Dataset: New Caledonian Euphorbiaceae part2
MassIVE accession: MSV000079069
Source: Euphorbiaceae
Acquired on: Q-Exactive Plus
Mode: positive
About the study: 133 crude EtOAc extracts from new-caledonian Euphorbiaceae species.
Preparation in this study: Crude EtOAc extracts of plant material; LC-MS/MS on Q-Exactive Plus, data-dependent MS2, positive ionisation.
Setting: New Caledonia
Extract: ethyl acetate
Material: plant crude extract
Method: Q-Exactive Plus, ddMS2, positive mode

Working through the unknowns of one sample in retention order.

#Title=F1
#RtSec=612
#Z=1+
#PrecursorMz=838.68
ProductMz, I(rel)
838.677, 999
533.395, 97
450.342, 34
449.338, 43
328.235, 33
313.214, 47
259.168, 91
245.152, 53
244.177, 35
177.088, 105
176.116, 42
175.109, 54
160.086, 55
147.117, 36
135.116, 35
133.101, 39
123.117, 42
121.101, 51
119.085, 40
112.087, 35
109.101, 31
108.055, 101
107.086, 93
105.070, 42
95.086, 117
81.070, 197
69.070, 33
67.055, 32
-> Small ions: 123.117 C9H15+, 119.085 C9H11+, 112.087 C5H10N3+, 107.086 C8H11+, 105.070 C8H9+, 95.086 C7H11+, 81.070 C6H9+, 69.070 C5H9+. Formula: undetermined. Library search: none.

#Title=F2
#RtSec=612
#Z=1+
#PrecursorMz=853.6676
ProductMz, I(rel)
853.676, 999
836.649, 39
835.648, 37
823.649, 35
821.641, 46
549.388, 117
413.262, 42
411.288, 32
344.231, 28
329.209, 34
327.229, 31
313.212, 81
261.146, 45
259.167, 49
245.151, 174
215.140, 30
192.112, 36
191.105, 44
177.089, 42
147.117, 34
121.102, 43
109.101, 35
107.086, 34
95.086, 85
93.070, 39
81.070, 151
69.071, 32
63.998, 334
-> Small ions: 109.101 C8H13+, 107.086 C8H11+, 95.086 C7H11+, 93.070 C7H9+, 81.070 C6H9+, 69.071 C5H9+. Formula: undetermined. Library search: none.

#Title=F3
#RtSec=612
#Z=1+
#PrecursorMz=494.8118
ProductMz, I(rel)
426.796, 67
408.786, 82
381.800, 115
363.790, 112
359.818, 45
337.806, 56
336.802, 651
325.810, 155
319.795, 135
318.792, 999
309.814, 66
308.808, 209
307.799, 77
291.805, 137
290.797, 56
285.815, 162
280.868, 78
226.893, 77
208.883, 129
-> Reads as inorganic or metal-containing ion.

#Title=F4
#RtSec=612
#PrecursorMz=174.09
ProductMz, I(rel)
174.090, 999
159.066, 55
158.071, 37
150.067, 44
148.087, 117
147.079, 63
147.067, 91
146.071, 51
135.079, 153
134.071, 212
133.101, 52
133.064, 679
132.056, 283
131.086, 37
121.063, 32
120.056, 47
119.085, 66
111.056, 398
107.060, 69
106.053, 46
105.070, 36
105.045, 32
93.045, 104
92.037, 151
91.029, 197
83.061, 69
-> Small ions: 159.066 C8H7N4+, 147.067 C7H7N4+, 146.071 C8H8N3+, 134.071 C7H8N3+, 132.056 C7H6N3+, 120.056 C6H6N3+, 119.085 C9H11+, 107.060 C6H7N2+. Formula: undetermined. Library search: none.

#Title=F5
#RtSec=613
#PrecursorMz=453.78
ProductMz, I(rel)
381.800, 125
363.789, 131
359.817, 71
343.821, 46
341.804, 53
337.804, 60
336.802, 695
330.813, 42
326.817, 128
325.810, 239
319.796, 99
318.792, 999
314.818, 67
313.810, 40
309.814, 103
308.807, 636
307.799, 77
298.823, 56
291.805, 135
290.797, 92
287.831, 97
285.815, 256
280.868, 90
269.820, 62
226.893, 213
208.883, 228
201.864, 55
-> Reads as inorganic or metal-containing ion.

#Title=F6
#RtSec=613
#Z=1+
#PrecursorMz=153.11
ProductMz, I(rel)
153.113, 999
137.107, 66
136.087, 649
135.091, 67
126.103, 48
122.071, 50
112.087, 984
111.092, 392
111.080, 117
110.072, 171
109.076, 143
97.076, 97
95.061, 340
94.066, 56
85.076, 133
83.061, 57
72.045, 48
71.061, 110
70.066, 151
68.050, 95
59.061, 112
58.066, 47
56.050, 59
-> Small ions: 85.076 C4H9N2+, 71.061 C3H7N2+, 70.066 C4H8N+, 59.061 C2H7N2+, 56.050 C3H6N+. Formula: undetermined. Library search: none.

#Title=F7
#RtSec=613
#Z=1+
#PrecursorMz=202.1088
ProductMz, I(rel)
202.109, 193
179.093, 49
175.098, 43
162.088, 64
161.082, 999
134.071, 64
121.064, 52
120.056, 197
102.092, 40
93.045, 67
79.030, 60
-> Small ions: 134.071 C7H8N3+, 120.056 C6H6N3+, 93.045 C5H5N2+, 79.030 C4H3N2+. Formula: undetermined. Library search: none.

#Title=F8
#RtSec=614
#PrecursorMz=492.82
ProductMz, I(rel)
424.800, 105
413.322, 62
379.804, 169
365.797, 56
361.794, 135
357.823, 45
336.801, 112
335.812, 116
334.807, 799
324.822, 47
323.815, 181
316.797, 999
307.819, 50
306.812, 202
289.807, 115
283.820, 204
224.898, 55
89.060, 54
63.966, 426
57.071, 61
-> Reads as inorganic or metal-containing ion.

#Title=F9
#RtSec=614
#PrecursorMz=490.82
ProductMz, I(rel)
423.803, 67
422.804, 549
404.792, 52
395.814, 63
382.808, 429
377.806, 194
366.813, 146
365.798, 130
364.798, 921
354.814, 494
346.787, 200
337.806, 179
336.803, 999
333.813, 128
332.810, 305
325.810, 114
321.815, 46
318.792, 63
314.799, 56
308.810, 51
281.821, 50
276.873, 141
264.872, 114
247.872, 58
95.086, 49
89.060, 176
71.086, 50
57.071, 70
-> Reads as inorganic or metal-containing ion.

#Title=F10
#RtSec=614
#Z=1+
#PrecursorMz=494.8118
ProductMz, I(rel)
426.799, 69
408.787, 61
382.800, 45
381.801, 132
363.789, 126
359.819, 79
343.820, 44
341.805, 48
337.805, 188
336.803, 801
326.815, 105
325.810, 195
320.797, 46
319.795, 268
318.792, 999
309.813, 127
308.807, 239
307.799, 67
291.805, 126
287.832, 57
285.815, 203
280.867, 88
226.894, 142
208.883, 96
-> Reads as inorganic or metal-containing ion.

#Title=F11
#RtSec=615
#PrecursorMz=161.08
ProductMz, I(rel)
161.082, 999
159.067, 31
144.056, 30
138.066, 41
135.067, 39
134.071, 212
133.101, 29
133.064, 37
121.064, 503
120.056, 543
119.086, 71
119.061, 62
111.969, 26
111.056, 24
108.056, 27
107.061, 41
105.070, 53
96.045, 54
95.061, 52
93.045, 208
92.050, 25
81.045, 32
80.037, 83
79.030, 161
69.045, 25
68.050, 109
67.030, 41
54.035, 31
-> Small ions: 107.061 C6H7N2+, 96.045 C5H6NO+, 95.061 C5H7N2+, 93.045 C5H5N2+, 81.045 C4H5N2+, 79.030 C4H3N2+, 68.050 C4H6N+, 67.030 C3H3N2+. Formula: undetermined. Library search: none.

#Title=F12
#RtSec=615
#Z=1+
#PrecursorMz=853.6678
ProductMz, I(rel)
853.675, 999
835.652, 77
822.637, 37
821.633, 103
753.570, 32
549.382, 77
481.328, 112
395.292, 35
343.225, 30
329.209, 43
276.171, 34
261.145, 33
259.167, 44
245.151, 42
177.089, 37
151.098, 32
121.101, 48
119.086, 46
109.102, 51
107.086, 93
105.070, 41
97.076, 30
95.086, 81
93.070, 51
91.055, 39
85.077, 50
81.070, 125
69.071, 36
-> Small ions: 119.086 C9H11+, 109.102 C8H13+, 107.086 C8H11+, 105.070 C8H9+, 95.086 C7H11+, 93.070 C7H9+, 85.077 C4H9N2+, 81.070 C6H9+. Formula: undetermined. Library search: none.

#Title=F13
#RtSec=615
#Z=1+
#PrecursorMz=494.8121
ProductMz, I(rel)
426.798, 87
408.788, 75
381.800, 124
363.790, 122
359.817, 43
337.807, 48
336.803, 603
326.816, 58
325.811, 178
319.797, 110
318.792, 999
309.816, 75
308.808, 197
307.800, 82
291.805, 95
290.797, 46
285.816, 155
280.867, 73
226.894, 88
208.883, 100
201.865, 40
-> Reads as inorganic or metal-containing ion.

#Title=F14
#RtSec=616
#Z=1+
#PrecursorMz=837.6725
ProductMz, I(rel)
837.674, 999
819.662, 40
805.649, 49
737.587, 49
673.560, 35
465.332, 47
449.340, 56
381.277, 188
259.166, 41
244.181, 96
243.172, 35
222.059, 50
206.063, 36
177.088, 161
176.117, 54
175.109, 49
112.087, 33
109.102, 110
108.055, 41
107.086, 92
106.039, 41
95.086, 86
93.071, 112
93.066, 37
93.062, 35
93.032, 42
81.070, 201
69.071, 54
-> Small ions: 112.087 C5H10N3+, 109.102 C8H13+, 107.086 C8H11+, 95.086 C7H11+, 93.071 C7H9+, 81.070 C6H9+, 69.071 C5H9+. Formula: undetermined. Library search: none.

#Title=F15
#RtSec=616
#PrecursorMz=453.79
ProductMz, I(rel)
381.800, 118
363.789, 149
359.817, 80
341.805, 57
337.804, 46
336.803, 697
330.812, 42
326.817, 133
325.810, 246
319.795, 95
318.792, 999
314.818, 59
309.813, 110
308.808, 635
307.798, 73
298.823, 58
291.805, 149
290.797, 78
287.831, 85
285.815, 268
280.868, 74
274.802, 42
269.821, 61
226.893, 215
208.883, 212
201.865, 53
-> Reads as inorganic or metal-containing ion.

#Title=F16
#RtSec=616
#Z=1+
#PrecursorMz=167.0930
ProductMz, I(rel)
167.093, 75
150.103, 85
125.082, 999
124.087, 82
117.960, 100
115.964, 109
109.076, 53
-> Small ions: 125.082 C5H9N4+, 124.087 C6H10N3+, 109.076 C6H9N2+. Formula: undetermined. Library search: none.

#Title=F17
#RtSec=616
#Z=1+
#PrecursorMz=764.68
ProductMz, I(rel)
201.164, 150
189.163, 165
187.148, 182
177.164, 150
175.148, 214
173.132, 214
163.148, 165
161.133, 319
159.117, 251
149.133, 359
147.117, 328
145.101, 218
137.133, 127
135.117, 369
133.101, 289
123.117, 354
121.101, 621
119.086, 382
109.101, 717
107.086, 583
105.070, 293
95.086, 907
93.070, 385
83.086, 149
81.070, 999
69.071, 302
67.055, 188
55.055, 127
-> Small ions: 149.133 C11H17+, 123.117 C9H15+, 119.086 C9H11+, 109.101 C8H13+, 107.086 C8H11+, 95.086 C7H11+, 93.070 C7H9+, 81.070 C6H9+. Formula: undetermined. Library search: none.

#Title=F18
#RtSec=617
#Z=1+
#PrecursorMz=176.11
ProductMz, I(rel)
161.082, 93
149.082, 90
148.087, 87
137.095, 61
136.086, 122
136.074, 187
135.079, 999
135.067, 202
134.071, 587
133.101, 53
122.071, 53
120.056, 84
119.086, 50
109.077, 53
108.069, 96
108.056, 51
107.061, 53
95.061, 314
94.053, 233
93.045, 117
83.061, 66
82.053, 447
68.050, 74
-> Formula: undetermined. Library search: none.

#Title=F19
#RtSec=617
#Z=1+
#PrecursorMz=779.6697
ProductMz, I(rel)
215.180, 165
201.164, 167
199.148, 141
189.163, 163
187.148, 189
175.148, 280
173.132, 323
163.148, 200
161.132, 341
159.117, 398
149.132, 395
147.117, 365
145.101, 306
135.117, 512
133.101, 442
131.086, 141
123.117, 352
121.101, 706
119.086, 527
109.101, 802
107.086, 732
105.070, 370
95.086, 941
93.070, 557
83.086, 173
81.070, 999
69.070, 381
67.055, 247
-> Small ions: 159.117 C12H15+, 149.132 C11H17+, 119.086 C9H11+, 109.101 C8H13+, 107.086 C8H11+, 95.086 C7H11+, 93.070 C7H9+, 81.070 C6H9+. Formula: undetermined. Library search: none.
